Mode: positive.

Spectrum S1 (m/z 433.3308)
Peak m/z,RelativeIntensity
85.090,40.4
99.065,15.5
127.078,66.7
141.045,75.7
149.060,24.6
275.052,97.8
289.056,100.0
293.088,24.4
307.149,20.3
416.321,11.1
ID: Ion formula probably C27H45O4+. This scan alone may not settle the call. Some main peaks are unassigned, so the spectrum may be mixed. Retention 17.4 min.

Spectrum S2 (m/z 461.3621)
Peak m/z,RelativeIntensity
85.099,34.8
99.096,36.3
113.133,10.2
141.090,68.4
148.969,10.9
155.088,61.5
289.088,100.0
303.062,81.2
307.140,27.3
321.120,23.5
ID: Ion formula probably C29H49O4+. This scan alone may not settle the call. Some main peaks are unassigned, so the spectrum may be mixed. Retention 16.9 min.

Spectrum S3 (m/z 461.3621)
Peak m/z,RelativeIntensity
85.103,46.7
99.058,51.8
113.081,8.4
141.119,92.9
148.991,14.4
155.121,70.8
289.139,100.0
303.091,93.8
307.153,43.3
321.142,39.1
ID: Composition C29H49O4+; not identified further. This scan alone may not settle the call. Some main peaks are unassigned, so the spectrum may be mixed. Retention 18.4 min.

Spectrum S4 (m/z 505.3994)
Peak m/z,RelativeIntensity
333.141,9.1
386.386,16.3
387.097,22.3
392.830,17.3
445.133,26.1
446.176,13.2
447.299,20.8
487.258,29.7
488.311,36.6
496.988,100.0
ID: Ion formula probably C30H53N2O4+. This scan alone may not settle the call. Some main peaks are unassigned, so the spectrum may be mixed. Retention 18.3 min.

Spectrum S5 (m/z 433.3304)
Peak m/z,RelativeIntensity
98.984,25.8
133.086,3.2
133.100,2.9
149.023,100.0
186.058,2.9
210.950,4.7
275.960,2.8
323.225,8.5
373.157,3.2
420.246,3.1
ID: Ion formula probably C27H45O4+. Retention 17.2 min.
Possible structures for C27H44O4 [M+H]+ (probability): 2-O-decyl 1-O-nonyl benzene-1,2-dicarboxylate, CCCCCCCCCCOC(=O)c1ccccc1C(=O)OCCCCCCCCC (0.16); not listed (0.84)
Peaks: 149.023: C8H5O3+

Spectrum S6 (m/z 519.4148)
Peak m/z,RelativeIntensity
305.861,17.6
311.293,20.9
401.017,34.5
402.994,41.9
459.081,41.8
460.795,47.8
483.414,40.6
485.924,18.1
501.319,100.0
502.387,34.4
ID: Ion formula probably C31H55N2O4+. This scan alone may not settle the call. Retention 16.2 min.

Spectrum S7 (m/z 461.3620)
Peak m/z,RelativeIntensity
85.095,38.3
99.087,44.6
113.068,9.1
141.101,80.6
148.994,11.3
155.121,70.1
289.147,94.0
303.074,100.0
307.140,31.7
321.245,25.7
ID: Composition C29H49O4+; not identified further. This scan alone may not settle the call. Some main peaks are unassigned, so the spectrum may be mixed. Retention 16.7 min.

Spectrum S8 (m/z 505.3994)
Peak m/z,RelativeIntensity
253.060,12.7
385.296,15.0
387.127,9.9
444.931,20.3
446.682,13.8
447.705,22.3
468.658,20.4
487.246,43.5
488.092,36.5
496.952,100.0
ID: Ion formula probably C30H53N2O4+. This scan alone may not settle the call. Some main peaks are unassigned, so the spectrum may be mixed. Retention 17.2 min.

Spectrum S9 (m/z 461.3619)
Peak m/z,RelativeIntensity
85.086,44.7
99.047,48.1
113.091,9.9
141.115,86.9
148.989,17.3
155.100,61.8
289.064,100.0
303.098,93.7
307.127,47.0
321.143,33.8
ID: Ion formula probably C29H49O4+. This scan alone may not settle the call. Some main peaks are unassigned, so the spectrum may be mixed. Retention 17.8 min.

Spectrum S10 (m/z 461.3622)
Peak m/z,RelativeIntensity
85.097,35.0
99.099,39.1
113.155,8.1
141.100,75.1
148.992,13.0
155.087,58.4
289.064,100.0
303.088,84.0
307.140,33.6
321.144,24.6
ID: Ion formula probably C29H49O4+. This scan alone may not settle the call. Some main peaks are unassigned, so the spectrum may be mixed. Retention 17.2 min.

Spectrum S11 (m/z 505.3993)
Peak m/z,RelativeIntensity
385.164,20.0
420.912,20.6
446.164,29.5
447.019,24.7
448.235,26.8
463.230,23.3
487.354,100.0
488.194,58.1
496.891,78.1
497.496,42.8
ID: Ion formula probably C30H53N2O4+. This scan alone may not settle the call. Some main peaks are unassigned, so the spectrum may be mixed. Retention 16.3 min.

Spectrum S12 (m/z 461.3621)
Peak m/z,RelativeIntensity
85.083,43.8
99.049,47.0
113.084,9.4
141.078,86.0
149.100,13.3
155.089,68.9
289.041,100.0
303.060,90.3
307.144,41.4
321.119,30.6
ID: Composition C29H49O4+; not identified further. This scan alone may not settle the call. Some main peaks are unassigned, so the spectrum may be mixed. Retention 18.2 min.

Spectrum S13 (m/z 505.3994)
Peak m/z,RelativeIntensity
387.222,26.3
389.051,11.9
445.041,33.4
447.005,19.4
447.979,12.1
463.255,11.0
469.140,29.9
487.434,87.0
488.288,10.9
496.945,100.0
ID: Ion formula probably C30H53N2O4+. This scan alone may not settle the call. Some main peaks are unassigned, so the spectrum may be mixed. Retention 16.8 min.

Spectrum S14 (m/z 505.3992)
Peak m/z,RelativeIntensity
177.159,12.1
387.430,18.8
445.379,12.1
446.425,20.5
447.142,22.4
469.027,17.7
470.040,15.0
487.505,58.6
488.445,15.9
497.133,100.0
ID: Ion formula probably C30H53N2O4+. This scan alone may not settle the call. Some main peaks are unassigned, so the spectrum may be mixed. Retention 17.8 min.

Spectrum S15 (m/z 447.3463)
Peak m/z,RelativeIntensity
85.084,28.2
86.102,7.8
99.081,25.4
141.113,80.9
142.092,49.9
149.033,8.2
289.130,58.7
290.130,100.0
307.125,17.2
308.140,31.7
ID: Ion formula probably C28H47O4+. This scan alone may not settle the call. Some main peaks are unassigned, so the spectrum may be mixed. Retention 16.9 min.

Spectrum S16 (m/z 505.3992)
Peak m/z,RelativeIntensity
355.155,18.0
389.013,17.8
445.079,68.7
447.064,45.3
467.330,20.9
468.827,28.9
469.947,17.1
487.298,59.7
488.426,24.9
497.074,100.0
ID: Ion formula probably C30H53N2O4+. This scan alone may not settle the call. Some main peaks are unassigned, so the spectrum may be mixed. Retention 18.2 min.

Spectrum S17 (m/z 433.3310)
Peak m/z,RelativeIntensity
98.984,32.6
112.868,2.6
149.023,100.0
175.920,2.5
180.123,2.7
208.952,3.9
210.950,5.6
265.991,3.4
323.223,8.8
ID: Ion formula probably C27H45O4+. Retention 18.1 min.
Possible structures for C27H44O4 [M+H]+ (probability): 2-O-decyl 1-O-nonyl benzene-1,2-dicarboxylate, CCCCCCCCCCOC(=O)c1ccccc1C(=O)OCCCCCCCCC (0.16); not listed (0.84)
Peaks: 149.023: C8H5O3+; 323.223: C19H31O4+

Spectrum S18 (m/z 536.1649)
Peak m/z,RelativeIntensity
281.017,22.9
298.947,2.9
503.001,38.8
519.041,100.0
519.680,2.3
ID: Reads as siloxane background ion. This scan alone may not settle the call. Retention 18.8 min.

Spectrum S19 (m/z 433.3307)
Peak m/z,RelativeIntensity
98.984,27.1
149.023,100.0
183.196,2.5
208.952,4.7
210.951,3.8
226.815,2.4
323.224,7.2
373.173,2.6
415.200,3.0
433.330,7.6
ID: Ion formula probably C27H45O4+. Retention 16.1 min.
Possible structures for C27H44O4 [M+H]+ (probability): 2-O-decyl 1-O-nonyl benzene-1,2-dicarboxylate, CCCCCCCCCCOC(=O)c1ccccc1C(=O)OCCCCCCCCC (0.16); not listed (0.84)
Peaks: 149.023: C8H5O3+; 323.224: C19H31O4+; 433.330: C27H45O4+ precursor

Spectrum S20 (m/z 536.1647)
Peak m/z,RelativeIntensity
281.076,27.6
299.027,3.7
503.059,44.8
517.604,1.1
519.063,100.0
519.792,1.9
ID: Reads as siloxane background ion. This scan alone may not settle the call. Retention 18.7 min.

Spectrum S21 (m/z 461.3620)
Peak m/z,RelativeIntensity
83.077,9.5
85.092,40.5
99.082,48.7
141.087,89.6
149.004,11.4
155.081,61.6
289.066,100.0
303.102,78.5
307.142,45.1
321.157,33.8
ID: Ion formula probably C29H49O4+. This scan alone may not settle the call. Some main peaks are unassigned, so the spectrum may be mixed. Retention 16.3 min.

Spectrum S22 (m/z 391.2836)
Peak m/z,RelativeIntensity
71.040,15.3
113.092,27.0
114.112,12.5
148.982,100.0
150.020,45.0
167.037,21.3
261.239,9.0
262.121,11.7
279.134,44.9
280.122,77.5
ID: Composition C24H39O4+; not identified further. This scan alone may not settle the call. Some main peaks are unassigned, so the spectrum may be mixed. Retention 17.7 min.

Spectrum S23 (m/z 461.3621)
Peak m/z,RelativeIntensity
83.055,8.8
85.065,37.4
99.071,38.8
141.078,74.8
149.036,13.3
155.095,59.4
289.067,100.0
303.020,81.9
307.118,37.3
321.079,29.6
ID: Ion formula probably C29H49O4+. This scan alone may not settle the call. Some main peaks are unassigned, so the spectrum may be mixed. Retention 18.9 min.

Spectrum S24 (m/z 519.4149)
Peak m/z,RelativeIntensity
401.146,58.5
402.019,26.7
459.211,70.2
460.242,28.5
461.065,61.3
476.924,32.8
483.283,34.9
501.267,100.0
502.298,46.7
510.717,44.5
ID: Ion formula probably C31H55N2O4+. This scan alone may not settle the call. Some main peaks are unassigned, so the spectrum may be mixed. Retention 16.8 min.

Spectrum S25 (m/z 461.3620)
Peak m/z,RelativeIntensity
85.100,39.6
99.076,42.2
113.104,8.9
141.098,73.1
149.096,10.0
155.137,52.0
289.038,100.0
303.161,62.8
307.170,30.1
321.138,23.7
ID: Ion formula probably C29H49O4+. This scan alone may not settle the call. Some main peaks are unassigned, so the spectrum may be mixed. Retention 16.5 min.

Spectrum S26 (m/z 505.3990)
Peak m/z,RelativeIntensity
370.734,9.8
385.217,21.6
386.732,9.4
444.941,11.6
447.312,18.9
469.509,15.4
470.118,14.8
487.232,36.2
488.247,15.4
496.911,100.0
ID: Ion formula probably C30H53N2O4+. This scan alone may not settle the call. Some main peaks are unassigned, so the spectrum may be mixed. Retention 16.1 min.

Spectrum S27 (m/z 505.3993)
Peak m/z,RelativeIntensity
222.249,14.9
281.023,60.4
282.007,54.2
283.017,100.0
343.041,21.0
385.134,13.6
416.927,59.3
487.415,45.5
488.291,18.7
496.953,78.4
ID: Ion formula probably C30H53N2O4+. This scan alone may not settle the call. Some main peaks are unassigned, so the spectrum may be mixed. Retention 18.7 min.

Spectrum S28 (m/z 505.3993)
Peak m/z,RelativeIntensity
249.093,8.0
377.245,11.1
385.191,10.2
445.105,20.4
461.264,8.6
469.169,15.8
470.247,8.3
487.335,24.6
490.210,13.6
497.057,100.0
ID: Ion formula probably C30H53N2O4+. This scan alone may not settle the call. Some main peaks are unassigned, so the spectrum may be mixed. Retention 18.9 min.

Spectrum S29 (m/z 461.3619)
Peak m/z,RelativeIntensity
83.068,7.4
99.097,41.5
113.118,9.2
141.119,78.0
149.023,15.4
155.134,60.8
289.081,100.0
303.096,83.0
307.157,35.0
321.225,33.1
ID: Composition C29H49O4+; not identified further. This scan alone may not settle the call. Some main peaks are unassigned, so the spectrum may be mixed. Retention 17.6 min.

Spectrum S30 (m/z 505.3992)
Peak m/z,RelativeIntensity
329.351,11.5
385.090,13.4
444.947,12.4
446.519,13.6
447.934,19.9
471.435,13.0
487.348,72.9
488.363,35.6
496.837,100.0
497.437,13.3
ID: Ion formula probably C30H53N2O4+. This scan alone may not settle the call. Some main peaks are unassigned, so the spectrum may be mixed. Retention 16.7 min.

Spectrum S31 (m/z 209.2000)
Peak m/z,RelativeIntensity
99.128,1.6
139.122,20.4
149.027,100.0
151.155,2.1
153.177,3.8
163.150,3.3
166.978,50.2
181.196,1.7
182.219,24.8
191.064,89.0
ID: Ion formula probably C13H25N2+. This scan alone may not settle the call. Some main peaks are unassigned, so the spectrum may be mixed. Retention 19.0 min.

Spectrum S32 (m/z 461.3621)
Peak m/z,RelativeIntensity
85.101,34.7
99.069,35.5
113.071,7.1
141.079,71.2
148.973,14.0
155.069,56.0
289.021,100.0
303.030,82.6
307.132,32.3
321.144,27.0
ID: Ion formula probably C29H49O4+. This scan alone may not settle the call. Some main peaks are unassigned, so the spectrum may be mixed. Retention 17.4 min.

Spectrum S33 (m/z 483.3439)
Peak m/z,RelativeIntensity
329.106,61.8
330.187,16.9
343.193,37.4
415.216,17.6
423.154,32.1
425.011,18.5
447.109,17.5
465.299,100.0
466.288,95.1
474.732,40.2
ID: Ion formula probably C29H48NaO4+. Another ion of the same compound would help confirm this. Retention 16.8 min.

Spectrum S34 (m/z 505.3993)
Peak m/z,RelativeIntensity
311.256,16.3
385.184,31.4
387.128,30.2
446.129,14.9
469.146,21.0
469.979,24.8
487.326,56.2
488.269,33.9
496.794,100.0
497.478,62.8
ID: Ion formula probably C30H53N2O4+. This scan alone may not settle the call. Some main peaks are unassigned, so the spectrum may be mixed. Retention 19.1 min.

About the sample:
MS platform: LTQ Velos ETD
Run type: blank
Method: LC-MS/MS lipidomics, positive mode
Data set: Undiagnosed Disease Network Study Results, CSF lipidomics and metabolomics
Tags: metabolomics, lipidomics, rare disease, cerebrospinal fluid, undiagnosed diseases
